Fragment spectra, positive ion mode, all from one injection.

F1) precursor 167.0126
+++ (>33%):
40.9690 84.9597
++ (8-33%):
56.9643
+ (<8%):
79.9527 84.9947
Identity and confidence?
Reads as inorganic or metal-containing ion. Confidence 0.80. RT 0.2 min.

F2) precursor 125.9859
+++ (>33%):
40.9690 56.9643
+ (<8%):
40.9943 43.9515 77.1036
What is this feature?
Reads as inorganic or metal-containing ion. Confidence 0.80. RT 0.3 min.

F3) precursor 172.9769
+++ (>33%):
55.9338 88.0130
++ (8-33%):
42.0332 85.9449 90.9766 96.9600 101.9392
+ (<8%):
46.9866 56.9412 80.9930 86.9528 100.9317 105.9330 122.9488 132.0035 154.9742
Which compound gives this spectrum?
Reads as inorganic or metal-containing ion. Confidence 0.80. RT 0.3 min.

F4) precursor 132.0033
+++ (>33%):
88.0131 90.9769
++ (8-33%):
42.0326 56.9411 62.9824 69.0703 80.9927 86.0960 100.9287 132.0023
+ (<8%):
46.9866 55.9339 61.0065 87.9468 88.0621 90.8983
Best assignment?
Probably not a sample metabolite as such: salt cluster ion, C3H4NO2Na2+. This scan alone may not settle the call. Confidence 0.95. RT 0.3 min.

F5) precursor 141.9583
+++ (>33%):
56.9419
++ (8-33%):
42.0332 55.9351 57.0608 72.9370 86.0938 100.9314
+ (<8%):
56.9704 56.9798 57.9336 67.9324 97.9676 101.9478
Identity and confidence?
Reads as inorganic or metal-containing ion. Confidence 0.80. RT 0.4 min.

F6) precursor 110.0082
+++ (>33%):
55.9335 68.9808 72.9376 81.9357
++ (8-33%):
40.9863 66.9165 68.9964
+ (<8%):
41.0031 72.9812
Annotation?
Reads as inorganic or metal-containing ion. This scan alone may not settle the call. Confidence 0.76. RT 0.4 min.

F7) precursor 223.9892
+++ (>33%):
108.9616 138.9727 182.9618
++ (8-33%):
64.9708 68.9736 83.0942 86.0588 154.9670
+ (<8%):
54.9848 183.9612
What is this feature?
Reads as inorganic or metal-containing ion. Confidence 0.80. RT 0.4 min.

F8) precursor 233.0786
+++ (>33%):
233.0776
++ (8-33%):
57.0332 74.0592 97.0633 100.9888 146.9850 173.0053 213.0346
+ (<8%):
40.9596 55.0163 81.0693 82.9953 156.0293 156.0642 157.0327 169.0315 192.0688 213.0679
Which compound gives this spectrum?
Tentative composition C11H14NaO4+. RT 0.6 min.

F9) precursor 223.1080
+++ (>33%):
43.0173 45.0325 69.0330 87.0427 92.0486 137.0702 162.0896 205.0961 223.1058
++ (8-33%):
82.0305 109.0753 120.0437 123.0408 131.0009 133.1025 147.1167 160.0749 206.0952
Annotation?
C11H15N2O3+; most likely C11H14N2O3 as [M+H]+. No structure assigned. Confidence 0.81. RT 0.7 min.
Peak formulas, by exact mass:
- m/z 43.0173 C2H3O+
- m/z 45.0325 C2H5O+
- m/z 69.0330 C4H5O+
- m/z 87.0427 C4H7O2+
- m/z 92.0486 C6H6N+
- m/z 109.0753 C6H9N2+
- m/z 120.0437 C7H6NO+
- m/z 137.0702 C7H9N2O+ loss of C4H6O2
- m/z 160.0749 C10H10NO+ loss of CH5NO2
- m/z 162.0896 C10H12NO+ loss of CH3NO2
- m/z 205.0961 C11H13N2O2+ loss of H2O
- m/z 223.1058 precursor

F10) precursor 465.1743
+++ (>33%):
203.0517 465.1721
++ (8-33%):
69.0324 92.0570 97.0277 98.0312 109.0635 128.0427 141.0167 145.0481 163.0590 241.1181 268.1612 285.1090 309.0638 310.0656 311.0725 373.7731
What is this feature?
Tentative composition C21H30NaO10+. This scan alone may not settle the call. Confidence 0.80. RT 0.8 min.
Peak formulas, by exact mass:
- m/z 69.0324 C4H5O+
- m/z 97.0277 C5H5O2+
- m/z 109.0635 C7H9O+
- m/z 141.0167 C6H5O4+
- m/z 145.0481 C6H9O4+
- m/z 163.0590 C6H11O5+
- m/z 203.0517 C6H12NaO6+
- m/z 241.1181 C14H18NaO2+
- m/z 285.1090 C15H18NaO4+
- m/z 465.1721 precursor

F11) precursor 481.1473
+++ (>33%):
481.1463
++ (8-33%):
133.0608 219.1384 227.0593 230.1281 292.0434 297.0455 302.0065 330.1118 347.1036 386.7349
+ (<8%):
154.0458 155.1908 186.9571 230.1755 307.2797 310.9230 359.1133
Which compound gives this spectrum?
Tentative composition C21H30KO10+. Another ion of the same compound would help confirm this. RT 0.8 min.

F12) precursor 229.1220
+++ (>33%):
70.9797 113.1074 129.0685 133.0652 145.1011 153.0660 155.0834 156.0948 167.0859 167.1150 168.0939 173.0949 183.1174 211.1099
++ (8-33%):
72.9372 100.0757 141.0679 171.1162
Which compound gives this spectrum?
Composition C15H17O2+; not identified further. RT 0.9 min.

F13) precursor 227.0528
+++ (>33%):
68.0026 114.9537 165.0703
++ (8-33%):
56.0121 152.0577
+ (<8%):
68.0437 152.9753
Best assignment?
Tentative composition C8H12NaO6+. This scan alone may not settle the call. Much of the strong signal is not assigned to this ion. RT 1.0 min.

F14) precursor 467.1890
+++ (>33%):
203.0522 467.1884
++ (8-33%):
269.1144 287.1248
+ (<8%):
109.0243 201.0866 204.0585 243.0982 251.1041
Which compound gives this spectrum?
C21H32NaO10+; most likely C21H32O10 as [M+Na]+. No structure assigned. Confidence 0.85. RT 1.0 min.
Peak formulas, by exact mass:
- m/z 201.0866 C11H14NaO2+
- m/z 203.0522 C6H12NaO6+
- m/z 243.0982 C13H16NaO3+
- m/z 269.1144 C15H18NaO3+
- m/z 287.1248 C15H20NaO4+
- m/z 467.1884 precursor

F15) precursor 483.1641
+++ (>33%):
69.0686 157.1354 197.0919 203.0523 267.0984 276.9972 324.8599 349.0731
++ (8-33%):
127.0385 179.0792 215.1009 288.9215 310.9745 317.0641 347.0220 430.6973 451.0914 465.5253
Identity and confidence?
Tentative composition C21H32KO10+. Another ion of the same compound would help confirm this. RT 1.0 min.

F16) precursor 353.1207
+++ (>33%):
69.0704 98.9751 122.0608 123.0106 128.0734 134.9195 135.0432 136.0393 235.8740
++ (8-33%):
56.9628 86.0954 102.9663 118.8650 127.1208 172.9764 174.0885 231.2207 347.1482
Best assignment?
Fragments with one fitting formula: 86.0954 C5H12N+, 69.0704 C5H9+. Possible markers: 86.0954 (leucine or isoleucine immonium). RT 1.1 min.

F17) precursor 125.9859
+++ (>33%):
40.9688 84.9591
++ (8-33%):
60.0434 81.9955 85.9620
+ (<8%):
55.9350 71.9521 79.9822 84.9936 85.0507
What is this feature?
Reads as inorganic or metal-containing ion. Confidence 0.80. RT 1.2 min.

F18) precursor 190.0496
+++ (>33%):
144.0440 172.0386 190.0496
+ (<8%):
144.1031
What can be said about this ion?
Likely Kynurenic acid, O=C(O)c1cc(=O)c2ccccc2[nH]1 (C10H7NO3, [M+H]+). Confidence 0.78. RT 1.2 min.
Ranked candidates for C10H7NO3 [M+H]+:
- 78% Kynurenic acid, O=C(O)c1cc(=O)c2ccccc2[nH]1
- 4% 8-hydroxy-2-quinolinecarboxylic acid, O=C(O)c1ccc2cccc(O)c2n1
- 18% other
Peak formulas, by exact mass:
- m/z 144.0440 C9H6NO+ loss of CH2O2
- m/z 172.0386 C10H6NO2+ loss of H2O
- m/z 190.0496 precursor

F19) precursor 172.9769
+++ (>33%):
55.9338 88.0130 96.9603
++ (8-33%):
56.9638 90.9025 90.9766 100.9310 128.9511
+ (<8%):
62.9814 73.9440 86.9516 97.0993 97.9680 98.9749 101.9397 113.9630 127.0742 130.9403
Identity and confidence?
Reads as inorganic or metal-containing ion. Confidence 0.80. RT 1.2 min.

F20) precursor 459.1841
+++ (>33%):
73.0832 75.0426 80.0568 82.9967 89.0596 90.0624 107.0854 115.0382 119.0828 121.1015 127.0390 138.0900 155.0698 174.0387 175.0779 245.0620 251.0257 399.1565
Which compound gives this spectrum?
Composition C19H32NaO11+; not identified further. This scan alone may not settle the call. RT 1.4 min.

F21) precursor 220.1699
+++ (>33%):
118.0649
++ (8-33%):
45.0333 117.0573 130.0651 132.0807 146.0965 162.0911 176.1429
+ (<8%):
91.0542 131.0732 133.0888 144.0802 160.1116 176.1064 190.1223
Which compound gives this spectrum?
C14H22NO+; most likely C14H21NO as [M+H]+. No structure assigned. Confidence 0.75. RT 1.4 min.
Peak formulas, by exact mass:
- m/z 45.0333 C2H5O+
- m/z 91.0542 C7H7+
- m/z 118.0649 C8H8N+
- m/z 132.0807 C9H10N+ loss of C5H12O
- m/z 146.0965 C10H12N+ loss of C4H10O
- m/z 160.1116 C11H14N+ loss of C3H8O
- m/z 162.0911 C10H12NO+ loss of C4H10
- m/z 176.1064 C11H14NO+ loss of C3H8
- m/z 176.1429 C12H18N+ loss of C2H4O
- m/z 190.1223 C12H16NO+ loss of C2H6

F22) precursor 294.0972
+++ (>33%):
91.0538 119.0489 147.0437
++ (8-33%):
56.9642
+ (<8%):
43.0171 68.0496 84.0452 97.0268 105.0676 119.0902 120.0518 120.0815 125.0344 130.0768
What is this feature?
Tentative composition C14H16NO6+. Confidence 0.88. RT 1.4 min.
Peak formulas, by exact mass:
- m/z 43.0171 C2H3O+
- m/z 91.0538 C7H7+
- m/z 119.0489 C8H7O+
- m/z 147.0437 C9H7O2+

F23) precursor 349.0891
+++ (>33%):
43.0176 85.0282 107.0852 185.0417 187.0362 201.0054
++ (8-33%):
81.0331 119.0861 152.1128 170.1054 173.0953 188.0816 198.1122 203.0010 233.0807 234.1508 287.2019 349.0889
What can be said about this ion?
C15H18NaO8+; most likely C15H18O8 as [M+Na]+. No structure assigned. Confidence 0.82. RT 1.4 min.
Ranked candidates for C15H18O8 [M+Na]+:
- 10% O=C(O)C=Cc1ccccc1OC1OC(CO)C(O)C(O)C1O
- 8% O=C(O)C=Cc1ccc(OC2OC(CO)C(O)C(O)C2O)cc1
- 7% Coumaroyl Hexoside, O=C(C=Cc1ccc(O)cc1)OC1OC(CO)C(O)C(O)C1O
- 3% O=C(C=C(O)c1ccccc1)OC1OC(CO)C(O)C(O)C1O
- 72% other
Peak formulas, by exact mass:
- m/z 43.0176 C2H3O+
- m/z 81.0331 C5H5O+
- m/z 85.0282 C4H5O2+
- m/z 107.0852 C8H11+
- m/z 119.0861 C9H11+
- m/z 173.0953 C12H13O+
- m/z 185.0417 C6H10NaO5+
- m/z 187.0362 C9H8NaO3+
- m/z 188.0816 C12H12O2+•
- m/z 233.0807 C13H13O4+
- m/z 349.0889 precursor

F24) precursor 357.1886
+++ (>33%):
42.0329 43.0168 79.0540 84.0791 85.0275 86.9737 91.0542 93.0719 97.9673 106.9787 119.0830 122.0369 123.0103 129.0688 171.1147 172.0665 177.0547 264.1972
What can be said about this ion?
Fragments with one fitting formula: 129.0688 C10H9+, 91.0542 C7H7+, 79.0540 C6H7+, 43.0168 C2H3O+, 42.0329 C2H4N+. Possible markers: 91.0542 (benzyl or tropylium). RT 1.4 min.

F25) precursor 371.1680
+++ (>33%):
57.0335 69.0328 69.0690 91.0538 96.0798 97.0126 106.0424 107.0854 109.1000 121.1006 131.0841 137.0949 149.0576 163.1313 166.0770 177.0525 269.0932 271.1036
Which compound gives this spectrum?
Tentative composition C16H28NaO8+. This scan alone may not settle the call. Confidence 0.81. RT 1.4 min.
Peak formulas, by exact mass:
- m/z 57.0335 C3H5O+
- m/z 69.0328 C4H5O+
- m/z 69.0690 C5H9+
- m/z 91.0538 C7H7+
- m/z 97.0126 CH5O5+
- m/z 107.0854 C8H11+
- m/z 109.1000 C8H13+
- m/z 121.1006 C9H13+
- m/z 131.0841 C10H11+
- m/z 137.0949 C9H13O+
- m/z 149.0576 C7H10NaO2+
- m/z 163.1313 C8H19O3+
- m/z 166.0770 C13H10+•
- m/z 177.0525 C8H10NaO3+

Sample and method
Organism: Thapsia garganica
Preparation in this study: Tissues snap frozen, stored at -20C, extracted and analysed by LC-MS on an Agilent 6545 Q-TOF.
Dataset: Thapsia Chemical Defense
